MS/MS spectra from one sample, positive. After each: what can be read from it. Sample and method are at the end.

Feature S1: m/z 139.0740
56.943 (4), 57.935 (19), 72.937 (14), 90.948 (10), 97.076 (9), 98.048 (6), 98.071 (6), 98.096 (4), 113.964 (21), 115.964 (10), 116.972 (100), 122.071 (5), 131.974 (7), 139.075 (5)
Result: Reads as inorganic or metal-containing ion. RT = 945 s

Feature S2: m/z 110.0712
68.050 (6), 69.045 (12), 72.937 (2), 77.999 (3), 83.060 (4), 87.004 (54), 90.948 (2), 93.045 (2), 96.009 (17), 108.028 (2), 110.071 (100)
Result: C5H8N3+; most likely C5H7N3 as [M+H]+. No structure assigned. RT = 947 s

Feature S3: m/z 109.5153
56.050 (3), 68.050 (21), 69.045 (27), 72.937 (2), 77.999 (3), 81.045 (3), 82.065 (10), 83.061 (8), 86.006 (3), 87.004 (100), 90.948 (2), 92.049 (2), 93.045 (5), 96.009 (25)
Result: Formula: undetermined. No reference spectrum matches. RT = 949 s

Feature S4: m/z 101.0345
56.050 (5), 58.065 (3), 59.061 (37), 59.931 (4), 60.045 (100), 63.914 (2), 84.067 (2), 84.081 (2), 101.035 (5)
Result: Best ion formula, uncertain: C3H5N2O2+. Much of the strong signal is not assigned to this ion. RT = 951 s

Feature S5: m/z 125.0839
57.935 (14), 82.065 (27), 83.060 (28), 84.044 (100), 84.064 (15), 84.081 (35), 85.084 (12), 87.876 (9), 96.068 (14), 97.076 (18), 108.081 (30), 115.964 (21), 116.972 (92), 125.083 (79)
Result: Fragments with one fitting formula: 108.081 C7H10N+, 97.076 C5H9N2+, 84.081 C5H10N+, 84.044 C4H6NO+, 83.060 C4H7N2+, 82.065 C5H8N+. Formula: undetermined. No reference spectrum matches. RT = 953 s

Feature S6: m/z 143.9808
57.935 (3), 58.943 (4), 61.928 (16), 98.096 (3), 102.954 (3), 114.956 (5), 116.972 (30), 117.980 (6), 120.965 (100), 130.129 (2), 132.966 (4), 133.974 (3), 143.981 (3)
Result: Reads as inorganic or metal-containing ion. RT = 953 s

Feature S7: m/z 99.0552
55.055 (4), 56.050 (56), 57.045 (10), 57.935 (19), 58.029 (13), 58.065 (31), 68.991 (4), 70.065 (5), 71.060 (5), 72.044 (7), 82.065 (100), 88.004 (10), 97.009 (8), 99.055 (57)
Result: C4H7N2O+; most likely C4H6N2O as [M+H]+. No structure assigned. RT = 954 s

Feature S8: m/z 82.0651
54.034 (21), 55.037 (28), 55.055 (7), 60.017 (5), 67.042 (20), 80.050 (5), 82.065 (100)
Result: C5H8N+; most likely C5H7N as [M+H]+. No structure assigned. RT = 955 s.
Peaks: 54.034 = C3H4N+ (loss of C2H4) | 55.055 = C4H7+ (loss of HCN) | 82.065 = C5H8N+ precursor

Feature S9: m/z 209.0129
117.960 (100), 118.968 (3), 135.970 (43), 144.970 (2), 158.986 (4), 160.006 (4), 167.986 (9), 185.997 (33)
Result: Reads as inorganic or metal-containing ion. RT = 959 s

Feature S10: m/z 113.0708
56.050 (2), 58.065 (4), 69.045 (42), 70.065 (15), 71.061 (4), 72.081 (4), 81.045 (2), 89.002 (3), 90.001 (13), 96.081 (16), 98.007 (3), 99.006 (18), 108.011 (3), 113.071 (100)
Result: C5H9N2O+; most likely C5H8N2O as [M+H]+. No structure assigned. RT = 959 s.
Candidates for C5H8N2O [M+H]+, with the chance of each: OCCn1ccnc1 0.45 | something else 0.55
Peaks: 56.050 = C3H6N+ (loss of C2H3NO) | 58.065 = C3H8N+ (loss of C2HNO) | 69.045 = C3H5N2+ (loss of C2H4O) | 70.065 = C4H8N+ (loss of HNCO) | 71.061 = C3H7N2+ (loss of C2H2O) | 81.045 = C4H5N2+ (loss of CH4O) | 113.071 = C5H9N2O+ precursor

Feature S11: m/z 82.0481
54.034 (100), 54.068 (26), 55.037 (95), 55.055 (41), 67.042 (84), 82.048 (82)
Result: Composition C4H5N2+; not identified further. The selected precursor is its M+1 isotope peak. RT = 960 s

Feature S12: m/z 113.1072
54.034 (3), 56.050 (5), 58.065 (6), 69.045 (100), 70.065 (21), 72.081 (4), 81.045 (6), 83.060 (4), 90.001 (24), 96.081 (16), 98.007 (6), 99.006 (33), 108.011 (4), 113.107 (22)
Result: C6H13N2+; most likely C6H12N2 as [M+H]+. No structure assigned. RT = 964 s.
Peaks: 56.050 = C3H6N+ (loss of C3H7N) | 58.065 = C3H8N+ (loss of C3H5N) | 69.045 = C3H5N2+ (loss of C3H8) | 70.065 = C4H8N+ (loss of C2H5N) | 72.081 = C4H10N+ (loss of C2H3N) | 96.081 = C6H10N+ (loss of NH3) | 113.107 = C6H13N2+ precursor

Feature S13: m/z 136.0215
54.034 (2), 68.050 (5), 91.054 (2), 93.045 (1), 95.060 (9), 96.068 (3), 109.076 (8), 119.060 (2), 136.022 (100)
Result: Best ion formula, uncertain: C7H6NS+. RT = 967 s

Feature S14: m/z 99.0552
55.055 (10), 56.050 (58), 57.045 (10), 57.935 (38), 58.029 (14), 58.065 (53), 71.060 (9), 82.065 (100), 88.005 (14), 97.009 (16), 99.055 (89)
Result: C4H7N2O+; most likely C4H6N2O as [M+H]+. No structure assigned. RT = 974 s

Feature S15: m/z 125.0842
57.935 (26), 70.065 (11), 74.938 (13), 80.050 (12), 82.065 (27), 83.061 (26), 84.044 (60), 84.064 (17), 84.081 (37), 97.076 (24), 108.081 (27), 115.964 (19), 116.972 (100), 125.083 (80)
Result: Fragments with one fitting formula: 108.081 C7H10N+, 97.076 C5H9N2+, 84.081 C5H10N+, 84.044 C4H6NO+, 83.061 C4H7N2+, 82.065 C5H8N+, 80.050 C5H6N+, 70.065 C4H8N+. Formula: undetermined. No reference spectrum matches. RT = 974 s

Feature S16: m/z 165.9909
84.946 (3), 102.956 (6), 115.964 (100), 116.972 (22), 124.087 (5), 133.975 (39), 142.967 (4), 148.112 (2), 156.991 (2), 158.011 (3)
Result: Reads as inorganic or metal-containing ion. RT = 977 s

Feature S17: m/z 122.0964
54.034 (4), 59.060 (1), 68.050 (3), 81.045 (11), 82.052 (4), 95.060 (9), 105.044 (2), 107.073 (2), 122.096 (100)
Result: C8H12N+; most likely C8H11N as [M+H]+. No structure assigned. RT = 978 s

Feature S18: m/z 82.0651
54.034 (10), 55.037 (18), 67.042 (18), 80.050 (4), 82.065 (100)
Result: C5H8N+; most likely C5H7N as [M+H]+. No structure assigned. RT = 981 s.
Peaks: 54.034 = C3H4N+ (loss of C2H4) | 82.065 = C5H8N+ precursor

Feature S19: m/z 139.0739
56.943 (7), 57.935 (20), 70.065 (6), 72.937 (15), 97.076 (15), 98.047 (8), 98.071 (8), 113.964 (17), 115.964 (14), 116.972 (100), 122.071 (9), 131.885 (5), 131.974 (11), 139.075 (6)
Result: Reads as inorganic or metal-containing ion. RT = 981 s

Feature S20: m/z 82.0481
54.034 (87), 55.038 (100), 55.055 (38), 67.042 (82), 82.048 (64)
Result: Composition C4H5N2+; not identified further. The selected precursor is its M+1 isotope peak. RT = 981 s

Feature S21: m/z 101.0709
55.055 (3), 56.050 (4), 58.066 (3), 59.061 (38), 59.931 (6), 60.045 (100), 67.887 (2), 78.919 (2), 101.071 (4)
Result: Best ion formula, uncertain: C4H9N2O+. RT = 984 s.
Peaks: 59.061 = C2H7N2+ (loss of C2H2O) | 60.045 = C2H6NO+ (loss of C2H3N) | 101.071 = C4H9N2O+ precursor

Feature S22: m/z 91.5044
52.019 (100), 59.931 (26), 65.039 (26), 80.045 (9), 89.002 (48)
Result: Formula: undetermined. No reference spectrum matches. RT = 986 s

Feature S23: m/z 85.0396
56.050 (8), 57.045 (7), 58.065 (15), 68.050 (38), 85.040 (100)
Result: C3H5N2O+; most likely C3H4N2O as [M+H]+. No structure assigned. RT = 989 s

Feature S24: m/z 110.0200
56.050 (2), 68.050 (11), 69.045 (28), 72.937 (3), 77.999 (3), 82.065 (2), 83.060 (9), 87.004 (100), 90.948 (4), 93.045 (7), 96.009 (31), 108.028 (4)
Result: Probably not a sample metabolite as such: magnesium adduct ion, MgC2H4N3O+. This scan alone may not settle the call. RT = 990 s

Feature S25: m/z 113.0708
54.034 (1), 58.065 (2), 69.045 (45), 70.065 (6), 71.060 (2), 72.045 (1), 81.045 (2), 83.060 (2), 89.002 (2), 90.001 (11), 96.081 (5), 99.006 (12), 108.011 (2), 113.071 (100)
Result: C5H9N2O+; most likely C5H8N2O as [M+H]+. No structure assigned. RT = 991 s.
Candidates for C5H8N2O [M+H]+, with the chance of each: OCCn1ccnc1 0.45 | something else 0.55
Peaks: 58.065 = C3H8N+ (loss of C2HNO) | 69.045 = C3H5N2+ (loss of C2H4O) | 70.065 = C4H8N+ (loss of HNCO) | 71.060 = C3H7N2+ (loss of C2H2O) | 81.045 = C4H5N2+ (loss of CH4O) | 113.071 = C5H9N2O+ precursor

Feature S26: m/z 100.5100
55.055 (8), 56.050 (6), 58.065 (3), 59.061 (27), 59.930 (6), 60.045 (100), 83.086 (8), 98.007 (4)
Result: Formula: undetermined. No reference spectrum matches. RT = 993 s

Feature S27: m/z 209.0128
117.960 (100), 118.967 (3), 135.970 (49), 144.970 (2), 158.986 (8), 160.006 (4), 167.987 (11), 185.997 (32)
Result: Reads as inorganic or metal-containing ion. RT = 995 s

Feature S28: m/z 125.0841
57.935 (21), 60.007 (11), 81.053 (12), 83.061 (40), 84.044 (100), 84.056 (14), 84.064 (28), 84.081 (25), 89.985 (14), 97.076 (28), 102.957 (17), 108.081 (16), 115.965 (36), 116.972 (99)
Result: Fragments with one fitting formula: 108.081 C7H10N+, 97.076 C5H9N2+, 84.081 C5H10N+, 84.056 C3H6N3+, 84.044 C4H6NO+, 83.061 C4H7N2+. Formula: undetermined. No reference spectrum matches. RT = 999 s

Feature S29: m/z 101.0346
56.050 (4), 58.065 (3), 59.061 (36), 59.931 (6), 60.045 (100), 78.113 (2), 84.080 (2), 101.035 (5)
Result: Best ion formula, uncertain: C3H5N2O2+. Much of the strong signal is not assigned to this ion. RT = 999 s

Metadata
Organism or sample type: Homo sapiens
Preparation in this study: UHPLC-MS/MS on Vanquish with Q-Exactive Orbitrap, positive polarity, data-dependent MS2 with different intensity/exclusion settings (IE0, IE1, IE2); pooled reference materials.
Run details: material: breast milk; method: LC-MS/MS positive, data-dependent MS2 setting IE1
Study: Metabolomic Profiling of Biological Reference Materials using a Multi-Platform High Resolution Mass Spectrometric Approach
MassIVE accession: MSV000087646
